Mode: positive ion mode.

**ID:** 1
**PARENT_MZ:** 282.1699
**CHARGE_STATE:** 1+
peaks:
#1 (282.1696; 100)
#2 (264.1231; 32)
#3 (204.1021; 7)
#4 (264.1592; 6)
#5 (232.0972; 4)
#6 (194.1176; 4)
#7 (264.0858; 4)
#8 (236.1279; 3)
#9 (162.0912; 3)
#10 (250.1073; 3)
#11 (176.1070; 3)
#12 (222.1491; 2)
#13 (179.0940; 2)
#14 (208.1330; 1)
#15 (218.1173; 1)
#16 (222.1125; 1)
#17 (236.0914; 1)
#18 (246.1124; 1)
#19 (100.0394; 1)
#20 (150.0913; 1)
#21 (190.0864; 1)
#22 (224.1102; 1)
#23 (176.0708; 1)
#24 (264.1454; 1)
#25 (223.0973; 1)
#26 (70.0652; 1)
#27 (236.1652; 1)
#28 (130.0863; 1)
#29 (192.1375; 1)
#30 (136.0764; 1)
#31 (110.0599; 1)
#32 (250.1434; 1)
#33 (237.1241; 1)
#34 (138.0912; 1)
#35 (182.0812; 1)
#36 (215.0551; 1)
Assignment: Likely formula C15H23NO4 ([M+H]+, ion C15H24NO4+). RT 5.2 min.

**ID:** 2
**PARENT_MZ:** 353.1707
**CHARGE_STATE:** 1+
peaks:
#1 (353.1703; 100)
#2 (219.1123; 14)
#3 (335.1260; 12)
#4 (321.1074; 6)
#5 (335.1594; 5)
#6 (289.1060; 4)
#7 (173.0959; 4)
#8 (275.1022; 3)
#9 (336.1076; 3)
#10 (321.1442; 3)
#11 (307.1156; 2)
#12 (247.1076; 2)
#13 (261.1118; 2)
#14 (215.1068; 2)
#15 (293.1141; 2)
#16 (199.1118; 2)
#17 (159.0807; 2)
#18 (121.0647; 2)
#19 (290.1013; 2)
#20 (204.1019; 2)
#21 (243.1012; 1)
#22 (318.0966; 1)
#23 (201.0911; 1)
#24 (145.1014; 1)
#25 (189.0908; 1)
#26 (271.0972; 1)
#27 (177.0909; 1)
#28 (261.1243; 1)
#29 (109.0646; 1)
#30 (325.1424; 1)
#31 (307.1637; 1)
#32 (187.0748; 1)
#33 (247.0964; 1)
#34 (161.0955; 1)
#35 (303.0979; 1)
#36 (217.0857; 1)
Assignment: Tentative composition C17H25N2O6+. This scan alone may not settle the call. RT 5.2 min.
Peak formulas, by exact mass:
353.1703 precursor
335.1594 C17H23N2O5+ (H2O lost)
321.1442 C16H21N2O5+ (CH4O lost)
293.1141 C14H17N2O5+ (C3H8O lost)
290.1013 C15H16NO5+ (C2H9NO lost)
289.1060 C16H17O5+ (CH8N2O lost)
275.1022 C14H15N2O4+ (C3H10O2 lost)
271.0972 C16H15O4+ (CH10N2O2 lost)
261.1243 C14H17N2O3+ (C3H8O3 lost)
261.1118 C15H17O4+ (C2H8N2O2 lost)
247.1076 C13H15N2O3+
247.0964 C14H15O4+
243.1012 C15H15O3+
219.1123 C12H15N2O2+
217.0857 C13H13O3+
215.1068 C14H15O2+
204.1019 C12H14NO2+
201.0911 C13H13O2+
199.1118 C14H15O+
189.0908 C12H13O2+
187.0748 C12H11O2+
177.0909 C11H13O2+
173.0959 C12H13O+
161.0955 C11H13O+
159.0807 C11H11O+
145.1014 C11H13+
121.0647 C8H9O+
109.0646 C7H9O+

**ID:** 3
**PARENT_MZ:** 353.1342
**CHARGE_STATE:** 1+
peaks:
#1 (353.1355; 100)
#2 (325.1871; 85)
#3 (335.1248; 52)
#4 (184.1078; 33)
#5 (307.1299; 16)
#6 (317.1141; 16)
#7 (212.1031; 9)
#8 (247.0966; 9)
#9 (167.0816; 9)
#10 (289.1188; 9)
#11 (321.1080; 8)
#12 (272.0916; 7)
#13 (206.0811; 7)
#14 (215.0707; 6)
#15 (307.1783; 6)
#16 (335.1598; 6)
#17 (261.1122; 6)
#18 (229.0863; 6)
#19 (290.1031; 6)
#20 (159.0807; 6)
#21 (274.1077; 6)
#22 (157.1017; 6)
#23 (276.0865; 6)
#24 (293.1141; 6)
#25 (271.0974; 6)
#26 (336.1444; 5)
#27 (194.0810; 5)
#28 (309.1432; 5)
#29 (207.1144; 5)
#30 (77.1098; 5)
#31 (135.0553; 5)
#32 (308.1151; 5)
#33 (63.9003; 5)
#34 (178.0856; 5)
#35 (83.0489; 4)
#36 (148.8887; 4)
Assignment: Tentative composition C16H21N2O7+. This scan alone may not settle the call. RT 4.8 min.

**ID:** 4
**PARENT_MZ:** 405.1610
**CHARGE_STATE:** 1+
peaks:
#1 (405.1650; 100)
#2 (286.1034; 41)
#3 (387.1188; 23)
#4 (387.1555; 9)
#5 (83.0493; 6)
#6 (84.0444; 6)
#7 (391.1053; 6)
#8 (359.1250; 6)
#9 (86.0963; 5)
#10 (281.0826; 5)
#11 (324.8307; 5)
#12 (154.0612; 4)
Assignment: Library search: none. Formula: undetermined. Small ions: 154.0612 C6H8N3O2+, 86.0963 C5H12N+, 84.0444 C4H6NO+, 83.0493 C5H7O+. RT 5.1 min.

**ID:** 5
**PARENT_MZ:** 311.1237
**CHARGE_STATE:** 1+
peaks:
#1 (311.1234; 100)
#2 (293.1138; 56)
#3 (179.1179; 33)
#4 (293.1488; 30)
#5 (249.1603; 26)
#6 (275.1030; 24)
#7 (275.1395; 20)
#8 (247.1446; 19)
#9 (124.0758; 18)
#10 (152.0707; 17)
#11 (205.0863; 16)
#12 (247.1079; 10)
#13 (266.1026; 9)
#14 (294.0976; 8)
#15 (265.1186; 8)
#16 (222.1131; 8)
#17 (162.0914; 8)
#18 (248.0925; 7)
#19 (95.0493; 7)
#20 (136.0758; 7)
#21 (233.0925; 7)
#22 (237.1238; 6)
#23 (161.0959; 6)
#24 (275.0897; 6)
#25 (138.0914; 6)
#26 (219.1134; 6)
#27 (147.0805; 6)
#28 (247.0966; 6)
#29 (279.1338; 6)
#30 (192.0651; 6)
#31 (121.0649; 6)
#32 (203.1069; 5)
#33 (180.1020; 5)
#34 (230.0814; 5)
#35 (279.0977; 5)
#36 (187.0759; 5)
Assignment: Likely formula C14H18N2O6 ([M+H]+, ion C14H19N2O6+). RT 4.7 min.
Chance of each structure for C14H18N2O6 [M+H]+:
NC(=O)CCC(NC(Cc1ccc(O)cc1)C(=O)O)C(=O)O (27%)
O=C(O)CCCCN=CC=C1C=C(C(=O)O)NC(C(=O)O)C1 (4%)
NC(Cc1ccc(O)cc1C(=O)C(N)CCC(=O)O)C(=O)O (4%)
Glutamyltyrosine, NC(CCC(=O)NC(Cc1ccc(O)cc1)C(=O)O)C(=O)O (3%)
something else (62%)
Peak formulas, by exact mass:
311.1234 precursor
294.0976 C14H16NO6+ (NH3 lost)
293.1138 C14H17N2O5+ (H2O lost)
279.0977 C13H15N2O5+ (CH4O lost)
275.1030 C14H15N2O4+ (2 H2O lost)
266.1026 C13H16NO5+ (CH3NO lost)
265.1186 C13H17N2O4+ (CH2O2 lost)
248.0925 C13H14NO4+ (CH5NO2 lost)
247.1079 C13H15N2O3+ (CH2O2 + H2O lost)
237.1238 C12H17N2O3+ (C2H2O3 lost)
233.0925 C12H13N2O3+ (C2H6O3 lost)
230.0814 C13H12NO3+ (CH7NO3 lost)
222.1131 C12H16NO3+ (C2H3NO3 lost)
219.1134 C12H15N2O2+ (C2H4O4 lost)
205.0863 C12H13O3+
203.1069 C13H15O2+
192.0651 C10H10NO3+
187.0759 C12H11O2+
180.1020 C10H14NO2+
179.1179 C10H15N2O+
162.0914 C10H12NO+
161.0959 C11H13O+
152.0707 C8H10NO2+
147.0805 C10H11O+
138.0914 C8H12NO+
136.0758 C8H10NO+
124.0758 C7H10NO+
121.0649 C8H9O+
95.0493 C6H7O+

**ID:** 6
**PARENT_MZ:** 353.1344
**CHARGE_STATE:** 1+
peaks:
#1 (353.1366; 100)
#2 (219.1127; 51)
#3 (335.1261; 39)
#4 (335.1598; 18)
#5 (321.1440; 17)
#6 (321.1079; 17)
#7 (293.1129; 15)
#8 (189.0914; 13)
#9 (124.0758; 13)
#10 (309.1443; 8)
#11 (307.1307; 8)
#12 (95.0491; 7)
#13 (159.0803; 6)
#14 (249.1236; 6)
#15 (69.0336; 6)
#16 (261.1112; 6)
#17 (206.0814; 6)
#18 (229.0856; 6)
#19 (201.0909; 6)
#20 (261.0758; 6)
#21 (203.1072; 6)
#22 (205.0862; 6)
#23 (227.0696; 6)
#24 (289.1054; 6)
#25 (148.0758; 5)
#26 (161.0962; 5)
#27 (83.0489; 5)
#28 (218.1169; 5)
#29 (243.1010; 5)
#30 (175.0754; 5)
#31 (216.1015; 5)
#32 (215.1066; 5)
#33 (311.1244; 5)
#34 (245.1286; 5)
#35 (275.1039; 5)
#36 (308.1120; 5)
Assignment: Tentative composition C16H21N2O7+. RT 5.2 min.
Peak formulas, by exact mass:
353.1366 precursor
321.1079 C15H17N2O6+ (CH4O lost)
311.1244 C14H19N2O6+ (C2H2O lost)
309.1443 C15H21N2O5+ (CO2 lost)
308.1120 C15H18NO6+ (CH3NO lost)
293.1129 C14H17N2O5+ (C2H4O2 lost)
261.1112 C15H17O4+ (CH4N2O3 lost)
261.0758 C14H13O5+ (C2H8N2O2 lost)
249.1236 C13H17N2O3+
245.1286 C14H17N2O2+
243.1010 C15H15O3+
229.0856 C14H13O3+
227.0696 C14H11O3+
219.1127 C12H15N2O2+
218.1169 C13H16NO2+
216.1015 C13H14NO2+
215.1066 C14H15O2+
206.0814 C11H12NO3+
205.0862 C12H13O3+
203.1072 C13H15O2+
201.0909 C13H13O2+
189.0914 C12H13O2+
175.0754 C11H11O2+
161.0962 C11H13O+
159.0803 C11H11O+
148.0758 C9H10NO+
124.0758 C7H10NO+
95.0491 C6H7O+
83.0489 C5H7O+
69.0336 C4H5O+

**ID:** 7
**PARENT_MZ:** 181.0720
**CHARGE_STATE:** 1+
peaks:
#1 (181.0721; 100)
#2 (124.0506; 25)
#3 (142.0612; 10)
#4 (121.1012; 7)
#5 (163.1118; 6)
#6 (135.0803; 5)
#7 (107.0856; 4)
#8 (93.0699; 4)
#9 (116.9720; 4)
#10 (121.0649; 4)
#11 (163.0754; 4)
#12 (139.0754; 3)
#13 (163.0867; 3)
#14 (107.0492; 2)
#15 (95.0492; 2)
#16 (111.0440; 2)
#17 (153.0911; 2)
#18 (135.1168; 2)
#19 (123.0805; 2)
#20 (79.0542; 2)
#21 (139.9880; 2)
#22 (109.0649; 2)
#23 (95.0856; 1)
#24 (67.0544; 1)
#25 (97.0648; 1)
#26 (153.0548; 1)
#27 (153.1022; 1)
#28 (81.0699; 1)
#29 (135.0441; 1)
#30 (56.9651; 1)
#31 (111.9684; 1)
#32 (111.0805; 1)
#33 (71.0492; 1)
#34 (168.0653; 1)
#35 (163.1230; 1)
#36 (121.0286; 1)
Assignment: [M+H]+ of C7H8N4O2; best candidate, uncertain: Theophylline, Cn1c(=O)c2[nH]cnc2n(C)c1=O. RT 4.8 min.

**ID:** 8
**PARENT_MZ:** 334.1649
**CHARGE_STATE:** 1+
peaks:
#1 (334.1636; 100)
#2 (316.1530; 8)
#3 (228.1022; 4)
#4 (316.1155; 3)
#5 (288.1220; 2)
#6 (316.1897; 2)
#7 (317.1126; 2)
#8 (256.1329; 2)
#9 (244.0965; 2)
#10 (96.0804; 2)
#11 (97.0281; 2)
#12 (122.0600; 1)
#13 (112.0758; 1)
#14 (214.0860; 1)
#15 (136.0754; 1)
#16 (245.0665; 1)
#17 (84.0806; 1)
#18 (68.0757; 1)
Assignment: Likely formula C18H23NO5 ([M+H]+, ion C18H24NO5+). RT 5.1 min.
Chance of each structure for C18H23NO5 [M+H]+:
COC1C(O)CC23CCCN2CCc2cc4c(c(O)c2C13)OCO4 (in silico) (7%)
COC1(O)CC23CCCN2CCc2cc4c(cc2C3C1O)OCO4 (6%)
something else (87%)
Peak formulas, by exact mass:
334.1636 precursor
288.1220 C16H18NO4+ (C2H6O lost)
256.1329 C16H18NO2+ (C2H6O3 lost)
244.0965 C14H14NO3+ (C4H10O2 lost)
228.1022 C14H14NO2+
214.0860 C13H12NO2+
136.0754 C8H10NO+
122.0600 C7H8NO+
112.0758 C6H10NO+
97.0281 C5H5O2+
96.0804 C6H10N+
84.0806 C5H10N+

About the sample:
Listed for the study as a whole: Synechococcus, environmental samples
Acquired on: Q Exactive
Study design: Interlaboratory comparison of LC-MS/MS profiling of marine dissolved organic matter and algal extracts. Samples from one lab were run in positive mode with replicate injections.
Preparation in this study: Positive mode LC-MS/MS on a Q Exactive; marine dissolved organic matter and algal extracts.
Method: positive mode MS/MS, Q Exactive
Study: DOM Interlab-LCMS 2021 - lab22
